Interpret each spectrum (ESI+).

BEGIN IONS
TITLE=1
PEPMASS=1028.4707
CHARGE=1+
73.0186 32
86.9805 30
139.8242 35
175.0387 43 C10H7O3+
178.9909 35
190.0524 37
207.0651 999 C11H11O4+
255.2105 106 C19H27+
256.7506 37
301.2157 183 C20H29O2+
309.2263 31
369.1172 61 C17H21O9+
507.2701 43 C38H35O+
916.7643 48
END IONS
Likely formula C49H70O22 ([M+NH4]+, ion C49H74NO22+). Class: Prenol lipids. Elutes at 322 s.

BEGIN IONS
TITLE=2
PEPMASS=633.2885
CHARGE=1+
177.0555 50 C10H9O3+
269.1005 30
287.1100 343 C11H20NaO7+
337.3656 34
571.2846 107
589.2980 999 C30H46NaO10+ loss of CO2
633.2861 159 precursor
END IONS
[M+Na]+ of C31H46O12; a weak lead is 3',4'-Didesulfo-4-carboxyatractyloside, C=C1C2CCC3C4(C)CC(OC5OC(CO)C(O)C(O)C5OC(=O)CC(C)C)CC(C(=O)O)(C(=O)O)C4CCC3(C2)C1O or something close to it. Elutes at 342 s.
Chance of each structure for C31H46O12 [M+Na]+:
- 3',4'-Didesulfo-4-carboxyatractyloside, C=C1C2CCC3C4(C)CC(OC5OC(CO)C(O)C(O)C5OC(=O)CC(C)C)CC(C(=O)O)(C(=O)O)C4CCC3(C2)C1O (39%)
- not listed (61%)

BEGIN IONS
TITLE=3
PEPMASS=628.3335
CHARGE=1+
57.0707 293 C4H9+
69.0341 78 C4H5O+
85.0653 999 C5H9O+
97.0288 54 C5H5O2+
127.0392 411 C6H7O3+
145.0495 89 C6H9O4+
211.0966 67 C11H15O4+
229.1063 162 C11H17O5+
247.1177 759 C11H19O6+
267.1748 72 C19H23O+
283.1689 187 C19H23O2+
285.1845 310 C19H25O2+
329.1729 181
347.1857 98 C20H27O5+
END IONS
[M+NH4]+ of C31H46O12; a weak lead is 3',4'-Didesulfo-4-carboxyatractyloside, C=C1C2CCC3C4(C)CC(OC5OC(CO)C(O)C(O)C5OC(=O)CC(C)C)CC(C(=O)O)(C(=O)O)C4CCC3(C2)C1O or something close to it. Class: Prenol lipids. Elutes at 347 s.
Chance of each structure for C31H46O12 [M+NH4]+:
- 3',4'-Didesulfo-4-carboxyatractyloside, C=C1C2CCC3C4(C)CC(OC5OC(CO)C(O)C(O)C5OC(=O)CC(C)C)CC(C(=O)O)(C(=O)O)C4CCC3(C2)C1O (52%)
- not listed (48%)

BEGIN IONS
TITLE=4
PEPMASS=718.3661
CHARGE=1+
85.0290 480 C4H5O2+
87.0084 108 C3H3O3+
97.0290 234 C5H5O2+
105.0186 999 C3H5O4+
109.0287 191 C6H5O2+
124.1173 67
127.0390 982 C6H7O3+
145.0496 503 C6H9O4+
159.0285 130 C6H7O5+
213.0396 231 C9H9O6+
231.0495 505 C9H11O7+
249.0600 253 C9H13O8+
255.2095 67
273.2214 329 C19H29O+
END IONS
Tentative composition C34H56NO15+. Elutes at 330 s.

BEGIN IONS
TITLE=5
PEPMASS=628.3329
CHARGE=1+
57.0706 265 C4H9+
69.0343 44 C4H5O+
85.0653 999 C5H9O+
97.0286 40 C5H5O2+
127.0390 316 C6H7O3+
145.0495 86 C6H9O4+
211.0962 58 C11H15O4+
229.1068 185 C11H17O5+
247.1174 617 C11H19O6+
267.1744 77 C19H23O+
283.1686 138 C19H23O2+
285.1848 267 C19H25O2+
329.1735 113 C20H25O4+
347.1856 65 C20H27O5+
END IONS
[M+NH4]+ of C31H46O12; a weak lead is 3',4'-Didesulfo-4-carboxyatractyloside, C=C1C2CCC3C4(C)CC(OC5OC(CO)C(O)C(O)C5OC(=O)CC(C)C)CC(C(=O)O)(C(=O)O)C4CCC3(C2)C1O or something close to it. Elutes at 343 s.
Chance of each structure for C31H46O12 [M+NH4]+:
- 3',4'-Didesulfo-4-carboxyatractyloside, C=C1C2CCC3C4(C)CC(OC5OC(CO)C(O)C(O)C5OC(=O)CC(C)C)CC(C(=O)O)(C(=O)O)C4CCC3(C2)C1O (52%)
- not listed (48%)

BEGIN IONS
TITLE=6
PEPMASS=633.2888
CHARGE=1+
287.1097 289 C11H20NaO7+
571.2850 90
589.2979 999 C30H46NaO10+ loss of CO2
END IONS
[M+Na]+ of C31H46O12; a weak lead is 3',4'-Didesulfo-4-carboxyatractyloside, C=C1C2CCC3C4(C)CC(OC5OC(CO)C(O)C(O)C5OC(=O)CC(C)C)CC(C(=O)O)(C(=O)O)C4CCC3(C2)C1O or something close to it. Elutes at 345 s.
Chance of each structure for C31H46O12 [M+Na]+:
- 3',4'-Didesulfo-4-carboxyatractyloside, C=C1C2CCC3C4(C)CC(OC5OC(CO)C(O)C(O)C5OC(=O)CC(C)C)CC(C(=O)O)(C(=O)O)C4CCC3(C2)C1O (39%)
- not listed (61%)

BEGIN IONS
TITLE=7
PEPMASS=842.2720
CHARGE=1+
116.1280 51
175.0387 58 C10H7O3+
207.0652 999 C11H11O4+
211.2227 54
263.0547 384 C13H11O6+
295.0818 200 C14H15O7+
337.3250 70
351.1090 98 C17H19O8+
369.1176 70 C17H21O9+
468.8841 59
745.9738 78
END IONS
Tentative composition C37H48NO21+. Elutes at 328 s.

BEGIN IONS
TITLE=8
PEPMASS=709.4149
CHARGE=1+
63.9040 44
154.9634 64
204.1141 66 C13H16O2+•
207.0652 133 C11H11O4+
221.8001 59
328.9781 54
529.3448 99
531.3661 131 C32H51O6+
709.4126 999 precursor
END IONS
Tentative composition C38H61O12+. A better scan would help confirm this. Elutes at 325 s.

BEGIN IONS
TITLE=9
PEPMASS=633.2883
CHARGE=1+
269.0994 43 C11H18NaO6+
287.1097 339 C11H20NaO7+
571.2853 96
589.2979 999 C30H46NaO10+ loss of CO2
633.2877 206 precursor
END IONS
[M+Na]+ of C31H46O12; a weak lead is 3',4'-Didesulfo-4-carboxyatractyloside, C=C1C2CCC3C4(C)CC(OC5OC(CO)C(O)C(O)C5OC(=O)CC(C)C)CC(C(=O)O)(C(=O)O)C4CCC3(C2)C1O or something close to it. Elutes at 343 s.
Chance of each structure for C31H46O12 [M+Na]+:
- 3',4'-Didesulfo-4-carboxyatractyloside, C=C1C2CCC3C4(C)CC(OC5OC(CO)C(O)C(O)C5OC(=O)CC(C)C)CC(C(=O)O)(C(=O)O)C4CCC3(C2)C1O (39%)
- not listed (61%)

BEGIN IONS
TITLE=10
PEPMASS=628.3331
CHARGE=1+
57.0706 334 C4H9+
69.0342 49 C4H5O+
85.0653 999 C5H9O+
97.0284 38
127.0389 340 C6H7O3+
145.0494 93 C6H9O4+
211.0973 76 C11H15O4+
229.1066 159 C11H17O5+
247.1174 650 C11H19O6+
267.1740 61 C19H23O+
283.1682 162 C19H23O2+
285.1849 255 C19H25O2+
329.1749 143 C20H25O4+
347.1843 80 C20H27O5+
END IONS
[M+NH4]+ of C31H46O12; a weak lead is 3',4'-Didesulfo-4-carboxyatractyloside, C=C1C2CCC3C4(C)CC(OC5OC(CO)C(O)C(O)C5OC(=O)CC(C)C)CC(C(=O)O)(C(=O)O)C4CCC3(C2)C1O or something close to it. Class: Prenol lipids. Elutes at 340 s.
Chance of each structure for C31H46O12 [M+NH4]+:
- 3',4'-Didesulfo-4-carboxyatractyloside, C=C1C2CCC3C4(C)CC(OC5OC(CO)C(O)C(O)C5OC(=O)CC(C)C)CC(C(=O)O)(C(=O)O)C4CCC3(C2)C1O (52%)
- not listed (48%)

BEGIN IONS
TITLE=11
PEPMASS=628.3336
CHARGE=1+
57.0708 288 C4H9+
85.0653 999 C5H9O+
97.0286 64 C5H5O2+
127.0393 313 C6H7O3+
145.0502 107 C6H9O4+
211.0962 88 C11H15O4+
229.1073 155 C11H17O5+
247.1174 779 C11H19O6+
283.1689 180 C19H23O2+
285.1846 281 C19H25O2+
329.1718 76
337.3514 97
531.9879 69
621.3113 57
END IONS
[M+NH4]+ of C31H46O12; a weak lead is 3',4'-Didesulfo-4-carboxyatractyloside, C=C1C2CCC3C4(C)CC(OC5OC(CO)C(O)C(O)C5OC(=O)CC(C)C)CC(C(=O)O)(C(=O)O)C4CCC3(C2)C1O or something close to it. Class: Prenol lipids. Elutes at 338 s.
Chance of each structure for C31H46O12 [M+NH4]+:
- 3',4'-Didesulfo-4-carboxyatractyloside, C=C1C2CCC3C4(C)CC(OC5OC(CO)C(O)C(O)C5OC(=O)CC(C)C)CC(C(=O)O)(C(=O)O)C4CCC3(C2)C1O (51%)
- not listed (49%)

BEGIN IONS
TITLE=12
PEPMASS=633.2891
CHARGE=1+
60.9315 48
86.1115 59
287.1091 358 C11H20NaO7+
346.0955 60
571.2885 99 C30H44NaO9+ loss of CH2O3
589.2980 999 C30H46NaO10+ loss of CO2
633.2888 244 precursor
END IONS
[M+Na]+ of C31H46O12; a weak lead is 3',4'-Didesulfo-4-carboxyatractyloside, C=C1C2CCC3C4(C)CC(OC5OC(CO)C(O)C(O)C5OC(=O)CC(C)C)CC(C(=O)O)(C(=O)O)C4CCC3(C2)C1O or something close to it. Elutes at 347 s.
Chance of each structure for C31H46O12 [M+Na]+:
- 3',4'-Didesulfo-4-carboxyatractyloside, C=C1C2CCC3C4(C)CC(OC5OC(CO)C(O)C(O)C5OC(=O)CC(C)C)CC(C(=O)O)(C(=O)O)C4CCC3(C2)C1O (39%)
- not listed (61%)

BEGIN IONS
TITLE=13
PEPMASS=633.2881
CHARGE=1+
269.0993 39
287.1099 392 C11H20NaO7+
571.2868 124 C30H44NaO9+ loss of CH2O3
589.2980 999 C30H46NaO10+ loss of CO2
633.2878 204 precursor
END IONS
[M+Na]+ of C31H46O12; a weak lead is 3',4'-Didesulfo-4-carboxyatractyloside, C=C1C2CCC3C4(C)CC(OC5OC(CO)C(O)C(O)C5OC(=O)CC(C)C)CC(C(=O)O)(C(=O)O)C4CCC3(C2)C1O or something close to it. Elutes at 320 s.
Chance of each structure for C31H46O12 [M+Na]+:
- 3',4'-Didesulfo-4-carboxyatractyloside, C=C1C2CCC3C4(C)CC(OC5OC(CO)C(O)C(O)C5OC(=O)CC(C)C)CC(C(=O)O)(C(=O)O)C4CCC3(C2)C1O (39%)
- not listed (61%)

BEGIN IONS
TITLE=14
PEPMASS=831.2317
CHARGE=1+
92.0547 44
112.1533 42
129.9603 46
136.8924 51
299.0533 125
331.1577 48
337.2101 48
383.9802 49
421.1405 49
523.1418 426
799.2056 999 C38H39O19+ loss of CH4O
831.2220 262
END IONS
Tentative composition C39H43O20+. A better scan would help confirm this. Elutes at 343 s.

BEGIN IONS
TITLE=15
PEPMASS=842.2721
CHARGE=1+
175.0391 65 C10H7O3+
207.0651 999 C11H11O4+
263.0548 293 C13H11O6+
295.0811 172 C14H15O7+
351.1073 75 C17H19O8+
369.1177 88 C17H21O9+
END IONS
Tentative composition C37H48NO21+. Elutes at 334 s.

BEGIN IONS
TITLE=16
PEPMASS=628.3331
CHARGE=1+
57.0707 281 C4H9+
69.0341 46 C4H5O+
85.0653 999 C5H9O+
127.0390 341 C6H7O3+
145.0498 65 C6H9O4+
169.0857 42 C9H13O3+
211.0966 67 C11H15O4+
229.1066 195 C11H17O5+
247.1175 691 C11H19O6+
267.1736 75 C19H23O+
283.1692 133 C19H23O2+
285.1848 255 C19H25O2+
329.1742 129 C20H25O4+
347.1854 57 C20H27O5+
END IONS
[M+NH4]+ of C31H46O12; a weak lead is 3',4'-Didesulfo-4-carboxyatractyloside, C=C1C2CCC3C4(C)CC(OC5OC(CO)C(O)C(O)C5OC(=O)CC(C)C)CC(C(=O)O)(C(=O)O)C4CCC3(C2)C1O or something close to it. Elutes at 344 s.
Chance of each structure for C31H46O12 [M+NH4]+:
- 3',4'-Didesulfo-4-carboxyatractyloside, C=C1C2CCC3C4(C)CC(OC5OC(CO)C(O)C(O)C5OC(=O)CC(C)C)CC(C(=O)O)(C(=O)O)C4CCC3(C2)C1O (52%)
- not listed (48%)

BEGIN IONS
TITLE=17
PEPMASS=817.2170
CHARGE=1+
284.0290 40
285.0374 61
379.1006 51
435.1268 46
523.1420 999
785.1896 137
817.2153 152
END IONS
Tentative composition C38H41O20+. Another ion of the same compound would help confirm this. Elutes at 324 s.

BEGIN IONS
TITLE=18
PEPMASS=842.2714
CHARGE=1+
95.0816 58
175.0391 63 C10H7O3+
177.0544 96 C10H9O3+
207.0651 999 C11H11O4+
239.1524 57
263.0546 261 C13H11O6+
281.0670 98 C13H13O7+
295.0810 161 C14H15O7+
351.1064 78 C17H19O8+
369.1157 57
480.9174 62
END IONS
Tentative composition C37H48NO21+. Elutes at 322 s.

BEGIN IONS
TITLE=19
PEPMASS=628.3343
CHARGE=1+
57.0707 300 C4H9+
69.0340 77 C4H5O+
85.0652 999 C5H9O+
127.0390 360 C6H7O3+
145.0495 61 C6H9O4+
211.0973 87 C11H15O4+
229.1070 172 C11H17O5+
247.1175 662 C11H19O6+
267.1726 68
283.1684 215 C19H23O2+
285.1845 253 C19H25O2+
329.1742 84 C20H25O4+
337.3368 97
337.3715 114
END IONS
[M+NH4]+ of C31H46O12; a weak lead is 3',4'-Didesulfo-4-carboxyatractyloside, C=C1C2CCC3C4(C)CC(OC5OC(CO)C(O)C(O)C5OC(=O)CC(C)C)CC(C(=O)O)(C(=O)O)C4CCC3(C2)C1O or something close to it. Class: Prenol lipids. Elutes at 348 s.
Chance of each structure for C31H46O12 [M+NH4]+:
- 3',4'-Didesulfo-4-carboxyatractyloside, C=C1C2CCC3C4(C)CC(OC5OC(CO)C(O)C(O)C5OC(=O)CC(C)C)CC(C(=O)O)(C(=O)O)C4CCC3(C2)C1O (52%)
- not listed (48%)

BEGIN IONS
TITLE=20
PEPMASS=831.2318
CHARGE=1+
299.0525 122
379.0999 36
435.1255 34
523.1419 590
799.2049 999 C38H39O19+ loss of CH4O
831.2314 265 precursor
END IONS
Tentative composition C39H43O20+. A better scan would help confirm this. Elutes at 342 s.

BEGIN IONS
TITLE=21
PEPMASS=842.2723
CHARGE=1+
107.8563 59
115.0813 58
136.8941 73
144.8296 78
178.0339 59 C5H8NO6+
194.8148 59
207.0649 999 C11H11O4+
247.1411 59
263.0558 230 C13H11O6+
295.0806 155 C14H15O7+
636.6229 91
679.6943 81
END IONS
Tentative composition C37H48NO21+. Elutes at 336 s.

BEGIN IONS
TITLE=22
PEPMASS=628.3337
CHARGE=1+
57.0707 398 C4H9+
69.0342 82 C4H5O+
85.0653 999 C5H9O+
127.0390 390 C6H7O3+
145.0497 95 C6H9O4+
169.0858 56 C9H13O3+
211.0971 103 C11H15O4+
229.1070 197 C11H17O5+
247.1175 712 C11H19O6+
267.1742 79 C19H23O+
283.1695 141 C19H23O2+
285.1852 311 C19H25O2+
329.1744 125 C20H25O4+
347.1851 66 C20H27O5+
END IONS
[M+NH4]+ of C31H46O12; a weak lead is 3',4'-Didesulfo-4-carboxyatractyloside, C=C1C2CCC3C4(C)CC(OC5OC(CO)C(O)C(O)C5OC(=O)CC(C)C)CC(C(=O)O)(C(=O)O)C4CCC3(C2)C1O or something close to it. Class: Prenol lipids. Elutes at 318 s.
Chance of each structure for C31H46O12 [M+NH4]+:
- 3',4'-Didesulfo-4-carboxyatractyloside, C=C1C2CCC3C4(C)CC(OC5OC(CO)C(O)C(O)C5OC(=O)CC(C)C)CC(C(=O)O)(C(=O)O)C4CCC3(C2)C1O (52%)
- not listed (48%)

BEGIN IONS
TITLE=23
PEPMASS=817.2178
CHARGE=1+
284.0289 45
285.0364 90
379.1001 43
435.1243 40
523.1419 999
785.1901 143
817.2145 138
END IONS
Tentative composition C38H41O20+. Another ion of the same compound would help confirm this. Elutes at 323 s.

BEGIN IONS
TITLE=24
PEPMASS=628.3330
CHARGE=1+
57.0707 252 C4H9+
85.0653 999 C5H9O+
97.0292 45 C5H5O2+
127.0390 347 C6H7O3+
145.0493 68 C6H9O4+
211.0963 74 C11H15O4+
229.1073 197 C11H17O5+
247.1174 673 C11H19O6+
267.1741 73 C19H23O+
283.1693 88 C19H23O2+
285.1856 234 C19H25O2+
301.1786 47
329.1748 135 C20H25O4+
347.1807 44
END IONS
[M+NH4]+ of C31H46O12; a weak lead is 3',4'-Didesulfo-4-carboxyatractyloside, C=C1C2CCC3C4(C)CC(OC5OC(CO)C(O)C(O)C5OC(=O)CC(C)C)CC(C(=O)O)(C(=O)O)C4CCC3(C2)C1O or something close to it. Class: Prenol lipids. Elutes at 322 s.
Chance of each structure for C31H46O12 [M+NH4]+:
- 3',4'-Didesulfo-4-carboxyatractyloside, C=C1C2CCC3C4(C)CC(OC5OC(CO)C(O)C(O)C5OC(=O)CC(C)C)CC(C(=O)O)(C(=O)O)C4CCC3(C2)C1O (52%)
- not listed (48%)

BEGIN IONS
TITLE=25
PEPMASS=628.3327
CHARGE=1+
57.0706 289 C4H9+
85.0653 999 C5H9O+
97.0289 45 C5H5O2+
127.0391 367 C6H7O3+
145.0495 92 C6H9O4+
169.0854 62 C9H13O3+
211.0966 82 C11H15O4+
229.1068 173 C11H17O5+
247.1175 674 C11H19O6+
267.1740 64 C19H23O+
283.1691 162 C19H23O2+
285.1848 229 C19H25O2+
329.1747 106 C20H25O4+
347.1838 79
END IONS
[M+NH4]+ of C31H46O12; a weak lead is 3',4'-Didesulfo-4-carboxyatractyloside, C=C1C2CCC3C4(C)CC(OC5OC(CO)C(O)C(O)C5OC(=O)CC(C)C)CC(C(=O)O)(C(=O)O)C4CCC3(C2)C1O or something close to it. Class: Prenol lipids. Elutes at 341 s.
Chance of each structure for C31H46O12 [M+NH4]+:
- 3',4'-Didesulfo-4-carboxyatractyloside, C=C1C2CCC3C4(C)CC(OC5OC(CO)C(O)C(O)C5OC(=O)CC(C)C)CC(C(=O)O)(C(=O)O)C4CCC3(C2)C1O (52%)
- not listed (48%)

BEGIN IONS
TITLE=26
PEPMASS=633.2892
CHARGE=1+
269.0993 43 C11H18NaO6+
287.1099 390 C11H20NaO7+
571.2870 120 C30H44NaO9+ loss of CH2O3
589.2981 999 C30H46NaO10+ loss of CO2
633.2875 194 precursor
END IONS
[M+Na]+ of C31H46O12; a weak lead is 3',4'-Didesulfo-4-carboxyatractyloside, C=C1C2CCC3C4(C)CC(OC5OC(CO)C(O)C(O)C5OC(=O)CC(C)C)CC(C(=O)O)(C(=O)O)C4CCC3(C2)C1O or something close to it. Elutes at 319 s.
Chance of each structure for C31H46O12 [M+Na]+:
- 3',4'-Didesulfo-4-carboxyatractyloside, C=C1C2CCC3C4(C)CC(OC5OC(CO)C(O)C(O)C5OC(=O)CC(C)C)CC(C(=O)O)(C(=O)O)C4CCC3(C2)C1O (39%)
- not listed (61%)

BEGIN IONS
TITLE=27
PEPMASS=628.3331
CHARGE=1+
57.0707 273 C4H9+
69.0343 50 C4H5O+
85.0653 999 C5H9O+
97.0290 53 C5H5O2+
127.0391 334 C6H7O3+
145.0494 100 C6H9O4+
211.0962 77 C11H15O4+
229.1071 196 C11H17O5+
247.1176 588 C11H19O6+
267.1741 69 C19H23O+
283.1688 150 C19H23O2+
285.1849 215 C19H25O2+
329.1754 123 C20H25O4+
347.1851 76 C20H27O5+
END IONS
[M+NH4]+ of C31H46O12; a weak lead is 3',4'-Didesulfo-4-carboxyatractyloside, C=C1C2CCC3C4(C)CC(OC5OC(CO)C(O)C(O)C5OC(=O)CC(C)C)CC(C(=O)O)(C(=O)O)C4CCC3(C2)C1O or something close to it. Elutes at 346 s.
Chance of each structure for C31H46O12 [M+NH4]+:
- 3',4'-Didesulfo-4-carboxyatractyloside, C=C1C2CCC3C4(C)CC(OC5OC(CO)C(O)C(O)C5OC(=O)CC(C)C)CC(C(=O)O)(C(=O)O)C4CCC3(C2)C1O (52%)
- not listed (48%)

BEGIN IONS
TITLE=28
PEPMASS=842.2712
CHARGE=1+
175.0391 70 C10H7O3+
207.0651 999 C11H11O4+
263.0548 296 C13H11O6+
295.0808 141 C14H15O7+
351.1078 69 C17H19O8+
369.1187 67 C17H21O9+
END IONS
Tentative composition C37H48NO21+. Elutes at 321 s.

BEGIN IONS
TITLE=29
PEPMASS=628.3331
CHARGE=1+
57.0707 270 C4H9+
69.0342 45 C4H5O+
85.0653 999 C5H9O+
127.0390 314 C6H7O3+
145.0496 87 C6H9O4+
169.0861 36
211.0961 102 C11H15O4+
229.1070 176 C11H17O5+
247.1174 708 C11H19O6+
267.1729 58
283.1691 127 C19H23O2+
285.1847 255 C19H25O2+
329.1748 103 C20H25O4+
347.1830 70
END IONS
[M+NH4]+ of C31H46O12; a weak lead is 3',4'-Didesulfo-4-carboxyatractyloside, C=C1C2CCC3C4(C)CC(OC5OC(CO)C(O)C(O)C5OC(=O)CC(C)C)CC(C(=O)O)(C(=O)O)C4CCC3(C2)C1O or something close to it. Elutes at 321 s.
Chance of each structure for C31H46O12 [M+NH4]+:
- 3',4'-Didesulfo-4-carboxyatractyloside, C=C1C2CCC3C4(C)CC(OC5OC(CO)C(O)C(O)C5OC(=O)CC(C)C)CC(C(=O)O)(C(=O)O)C4CCC3(C2)C1O (52%)
- not listed (48%)

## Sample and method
Organism or sample type: Pentas
Acquired on: Orbitrap Fusion
Material: leaf
Setting: botanical garden, adult live plants
Study: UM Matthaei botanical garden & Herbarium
Keywords: Plant peptides
